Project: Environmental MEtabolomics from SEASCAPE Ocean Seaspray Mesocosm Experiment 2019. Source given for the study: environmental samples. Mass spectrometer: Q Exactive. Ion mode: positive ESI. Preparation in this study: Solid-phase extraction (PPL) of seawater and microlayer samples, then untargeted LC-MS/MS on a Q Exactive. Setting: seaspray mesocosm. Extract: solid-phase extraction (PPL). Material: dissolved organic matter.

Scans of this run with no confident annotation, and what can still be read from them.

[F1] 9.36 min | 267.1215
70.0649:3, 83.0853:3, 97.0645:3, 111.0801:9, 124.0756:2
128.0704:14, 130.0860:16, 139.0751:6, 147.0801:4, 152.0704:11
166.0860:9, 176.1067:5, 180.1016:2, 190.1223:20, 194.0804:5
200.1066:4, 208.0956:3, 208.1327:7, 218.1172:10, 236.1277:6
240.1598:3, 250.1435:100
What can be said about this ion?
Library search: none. No confident formula. By mass alone: 139.0751 C8H11O2+, 130.0860 C6H12NO2+, 128.0704 C6H10NO2+, 111.0801 C7H11O+.

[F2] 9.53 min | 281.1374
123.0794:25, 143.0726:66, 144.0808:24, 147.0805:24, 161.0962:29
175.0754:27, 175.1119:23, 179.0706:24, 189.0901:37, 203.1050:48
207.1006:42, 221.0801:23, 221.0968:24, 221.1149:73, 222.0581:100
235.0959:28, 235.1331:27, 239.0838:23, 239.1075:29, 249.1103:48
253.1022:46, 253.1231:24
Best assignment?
Ion formula probably C15H21O5+.

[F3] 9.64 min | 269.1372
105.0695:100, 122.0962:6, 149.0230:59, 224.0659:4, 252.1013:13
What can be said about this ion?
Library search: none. Candidate ion formulas, none certain: C14H21O5+, score 0.13. By mass alone: 122.0962 C8H12N+, 105.0695 C8H9+.

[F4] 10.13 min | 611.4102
72.0805:35 = C4H10N+, 86.0961:32 = C5H12N+, 122.0711:5 = C6H8N3+, 157.1332:70 = C8H17N2O+, 185.1281:100 = C9H17N2O2+
185.1643:73 = C10H21N2O+, 213.1593:69 = C11H21N2O2+, 215.1385:30 = C10H19N2O3+, 225.1942:3, 239.1748:15 = C13H23N2O2+
253.1906:4 = C14H25N2O2+, 284.1964:43 = C14H26N3O3+, 312.2274:3, 326.2417:4, 328.2222:18 = C16H30N3O4+
427.2905:3
Which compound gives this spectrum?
C30H55N6O7+; most likely C30H54N6O7 as [M+H]+. No structure assigned. Class: Carboxylic acids and derivatives.

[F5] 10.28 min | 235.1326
109.0278:6 = C6H5O2+, 119.0855:6 = C9H11+, 123.0798:6 = C8H11O+, 147.0801:8 = C10H11O+, 147.1168:8 = C11H15+
151.0754:82 = C9H11O2+, 157.1012:5 = C12H13+, 161.0603:6 = C10H9O2+, 161.0959:8 = C11H13O+, 163.0573:8
175.0748:11 = C11H11O2+, 175.1113:15 = C12H15O+, 179.0698:5 = C10H11O3+, 189.0896:6, 189.1270:10 = C13H17O+
193.1214:9 = C12H17O2+, 203.1062:16 = C13H15O2+, 207.0805:7, 207.1162:7, 207.1375:5 = C13H19O2+
217.1206:9, 235.1323:100 = C14H19O3+ (precursor)
Annotation?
Ion formula C14H19O3+; adduct and structure open. A better scan would help confirm this.

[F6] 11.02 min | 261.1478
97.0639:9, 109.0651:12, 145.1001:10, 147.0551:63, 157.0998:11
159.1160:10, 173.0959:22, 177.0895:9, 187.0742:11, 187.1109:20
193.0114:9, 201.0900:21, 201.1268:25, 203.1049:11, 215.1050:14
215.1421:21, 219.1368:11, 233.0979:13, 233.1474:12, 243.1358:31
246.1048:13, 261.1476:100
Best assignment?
Ion formula C16H21O3+; adduct and structure open.

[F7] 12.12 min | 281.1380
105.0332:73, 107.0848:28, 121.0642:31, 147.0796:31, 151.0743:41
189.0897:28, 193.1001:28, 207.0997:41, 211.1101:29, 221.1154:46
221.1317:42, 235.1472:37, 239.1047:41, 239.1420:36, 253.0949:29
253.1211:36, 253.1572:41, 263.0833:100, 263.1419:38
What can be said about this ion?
Ion formula probably C15H21O5+.

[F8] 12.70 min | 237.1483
121.1010:4 = C9H13+, 135.0803:5 = C9H11O+, 149.0960:6 = C10H13O+, 159.1165:6 = C12H15+, 163.0752:4 = C10H11O2+
163.1118:5 = C11H15O+, 177.0907:9 = C11H13O2+, 177.1271:21 = C12H17O+, 181.0999:7, 195.1169:11
205.1218:6 = C13H17O2+, 209.0964:10, 209.1325:11, 219.1171:6, 219.1381:5 = C14H19O2+
222.1042:11, 222.1411:4, 237.1484:100 = C14H21O3+ (precursor)
Best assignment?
C14H21O3+; most likely C14H20O3 as [M+H]+. No structure assigned.

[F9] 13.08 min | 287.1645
157.1002:8 = C12H13+, 171.1166:9 = C13H15+, 177.0673:8, 185.0950:10 = C13H13O+, 185.1320:12 = C14H17+
187.1122:14 = C13H15O+, 199.1116:11 = C14H15O+, 199.1478:11 = C15H19+, 203.1063:9 = C13H15O2+, 205.1220:10 = C13H17O2+
209.1320:8 = C16H17+, 213.1268:12 = C15H17O+, 227.1064:12 = C15H15O2+, 227.1429:20 = C16H19O+, 241.1219:9 = C16H17O2+
241.1583:11 = C17H21O+, 245.1527:14 = C16H21O2+, 255.1121:26, 259.1141:14, 269.1530:12 = C18H21O2+
269.1907:9, 287.1637:100 = C18H23O3+ (precursor)
What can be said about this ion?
Ion formula probably C18H23O3+.

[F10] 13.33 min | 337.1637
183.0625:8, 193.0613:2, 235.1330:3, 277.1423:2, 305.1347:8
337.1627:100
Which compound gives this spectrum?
Ion formula probably C18H25O6+.

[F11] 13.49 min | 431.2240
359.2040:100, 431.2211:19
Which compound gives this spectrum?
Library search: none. Candidate ion formulas, none certain: C25H35O4S+, score 0.33.

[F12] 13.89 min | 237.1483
121.0646:11 = C8H9O+, 135.0804:10 = C9H11O+, 135.1168:10 = C10H15+, 145.1012:15 = C11H13+, 149.0595:8 = C9H9O2+
149.0959:12 = C10H13O+, 149.1324:9 = C11H17+, 159.1167:41 = C12H15+, 163.0751:12 = C10H11O2+, 163.1116:23 = C11H15O+
177.0559:28, 177.0908:11 = C11H13O2+, 177.1272:61 = C12H17O+, 181.0857:11 = C10H13O3+, 187.1117:13 = C13H15O+
204.0475:11, 205.0508:100, 205.1219:37 = C13H17O2+, 209.0956:11, 219.1372:16 = C14H19O2+
223.1329:9 = C13H19O3+, 237.1489:75 = C14H21O3+ (precursor)
Which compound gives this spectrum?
Ion formula C14H21O3+; adduct and structure open.

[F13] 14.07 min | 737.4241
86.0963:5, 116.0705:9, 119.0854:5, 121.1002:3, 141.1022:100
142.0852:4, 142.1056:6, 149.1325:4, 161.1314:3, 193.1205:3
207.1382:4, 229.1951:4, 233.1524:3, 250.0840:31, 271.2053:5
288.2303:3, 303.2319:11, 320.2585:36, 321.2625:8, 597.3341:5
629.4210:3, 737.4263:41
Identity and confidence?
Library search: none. No confident formula. By mass alone: 141.1022 C7H13N2O+, 116.0705 C5H10NO2+.

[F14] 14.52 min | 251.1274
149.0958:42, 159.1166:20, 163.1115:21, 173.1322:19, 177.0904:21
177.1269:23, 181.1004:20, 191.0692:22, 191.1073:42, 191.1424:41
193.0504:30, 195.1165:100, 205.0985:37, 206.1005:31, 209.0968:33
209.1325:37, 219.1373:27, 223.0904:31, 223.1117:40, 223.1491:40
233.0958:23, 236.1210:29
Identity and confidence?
Ion formula probably C14H19O4+.

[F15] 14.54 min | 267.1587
151.0746:4, 175.1110:6 = C12H15O+, 189.1266:4 = C13H17O+, 193.1220:11 = C12H17O2+, 207.1007:4 = C12H15O3+
207.1166:5, 207.1372:8 = C13H19O2+, 211.1113:4, 212.1064:6, 217.1219:6 = C14H17O2+
221.1323:4, 225.1267:6, 235.1325:100 = C14H19O3+, 239.1163:6, 239.1425:6
243.0224:4, 247.0173:3, 249.1298:7, 252.1147:4, 254.1046:4
261.0334:3, 267.1592:7 = C15H23O4+ (precursor)
Best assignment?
C15H23O4+; most likely C15H22O4 as [M+H]+. No structure assigned.

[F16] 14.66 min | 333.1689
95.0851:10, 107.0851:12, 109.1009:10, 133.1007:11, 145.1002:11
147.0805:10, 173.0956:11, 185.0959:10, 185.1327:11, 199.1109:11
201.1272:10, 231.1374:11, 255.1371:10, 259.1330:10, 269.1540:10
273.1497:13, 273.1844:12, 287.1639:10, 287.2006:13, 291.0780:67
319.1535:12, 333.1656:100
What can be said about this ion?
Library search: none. No confident formula. Precursor loses CH2O2 to 287.1639, CH2O2 + H2O to 269.1540, C5H8O4 to 201.1272. By mass alone: 133.1007 C10H13+, 109.1009 C8H13+, 107.0851 C8H11+, 95.0851 C7H11+.

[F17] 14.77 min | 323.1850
135.0793:47 = C9H11O+, 143.0847:43 = C11H11+, 149.0233:100 = C8H5O3+, 149.0948:43, 157.1008:43 = C12H13+
161.0950:39 = C11H13O+, 163.0381:68 = C9H7O3+, 185.0945:46, 189.0529:59, 189.0903:40 = C12H13O2+
203.1060:37 = C13H15O2+, 207.0647:37 = C11H11O4+, 213.1261:41 = C15H17O+, 217.1211:47 = C14H17O2+, 221.1316:42 = C17H17+
223.1088:48, 231.1367:63 = C15H19O2+, 265.0677:44, 281.1529:43, 287.9992:54
306.0683:65
Best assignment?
Ion formula probably C18H27O5+.

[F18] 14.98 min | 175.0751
91.0539:7 = C7H7+, 103.0537:4 = C8H7+, 105.0698:8 = C8H9+, 119.0493:4 = C8H7O+, 119.0853:21 = C9H11+
127.0543:5 = C10H7+, 129.0695:7 = C10H9+, 131.0855:6 = C10H11+, 133.0648:7 = C9H9O+, 133.1009:14
142.0774:4, 145.0649:5 = C10H9O+, 147.0444:4 = C9H7O2+, 147.0804:22 = C10H11O+, 147.1167:13
150.0460:4, 155.0490:5, 157.1010:17, 160.0521:3 = C10H8O2+•, 160.0885:7
169.0647:29, 175.0750:100 = C11H11O2+ (precursor)
Identity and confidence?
Ion formula C11H11O2+; adduct and structure open.

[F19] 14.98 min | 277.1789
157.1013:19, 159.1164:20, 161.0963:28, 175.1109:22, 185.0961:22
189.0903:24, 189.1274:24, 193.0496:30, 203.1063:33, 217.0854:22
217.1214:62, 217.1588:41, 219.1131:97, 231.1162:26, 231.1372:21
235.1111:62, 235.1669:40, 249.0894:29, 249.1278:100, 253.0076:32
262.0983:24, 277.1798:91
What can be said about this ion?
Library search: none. No confident formula. Precursor loses C2H6O to 231.1372, C2H4O2 to 217.1588. By mass alone: 159.1164 C12H15+, 157.1013 C12H13+.

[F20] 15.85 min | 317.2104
119.0855:23 = C9H11+, 137.0962:24 = C9H13O+, 149.0961:23 = C10H13O+, 157.1011:26 = C12H13+, 159.0801:24 = C11H11O+
161.0958:31 = C11H13O+, 171.1169:24 = C13H15+, 173.0956:26 = C12H13O+, 189.1279:24 = C13H17O+, 197.0959:78
225.1267:32, 239.1411:36, 243.1375:38 = C16H19O2+, 257.1178:41, 257.1524:58 = C17H21O2+
271.1688:40 = C18H23O2+, 271.2054:39 = C19H27O+, 281.1539:24, 285.1488:23, 299.1657:48
299.2034:38, 317.2118:100 = C20H29O3+ (precursor)
Identity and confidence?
Ion formula C20H29O3+; adduct and structure open.

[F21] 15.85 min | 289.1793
121.1005:17 = C9H13+, 145.1004:19 = C11H13+, 147.0798:17 = C10H11O+, 149.0957:19 = C10H13O+, 163.1114:19 = C11H15O+
173.0956:19 = C12H13O+, 187.1118:29 = C13H15O+, 189.1262:19 = C13H17O+, 205.1223:20 = C13H17O2+, 211.1110:19 = C15H15O+
215.1051:26, 215.1428:32 = C15H19O+, 229.1209:46 = C15H17O2+, 229.1579:31 = C16H21O+, 243.1745:20 = C17H23O+
257.1171:17, 261.1260:19, 266.0139:19, 271.1700:40, 271.2059:22
279.0242:20, 289.1806:100 = C18H25O3+ (precursor)
What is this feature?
C18H25O3+; most likely C18H24O3 as [M+H]+. No structure assigned.
Chance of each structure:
  CCC=CCC1=C(C=C=CCCCCC(=O)O)CCC1=O as [M+H]+: 6%
  CCC=CCC1=C(C=CC(O)CCCCC(=O)O)CCC1=O as [M+H-H2O]+: 4%
  something else: 90%

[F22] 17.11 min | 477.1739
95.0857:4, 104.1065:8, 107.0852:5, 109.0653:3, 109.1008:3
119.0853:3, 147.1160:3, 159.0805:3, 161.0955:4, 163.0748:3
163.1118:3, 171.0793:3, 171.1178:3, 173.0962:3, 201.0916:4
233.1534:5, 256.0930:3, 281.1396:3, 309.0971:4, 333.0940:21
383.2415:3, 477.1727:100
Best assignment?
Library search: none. No confident formula. By mass alone: 163.1118 C11H15O+, 119.0853 C9H11+, 109.1008 C8H13+, 107.0852 C8H11+, 104.1065 C5H14NO+, 95.0857 C7H11+.
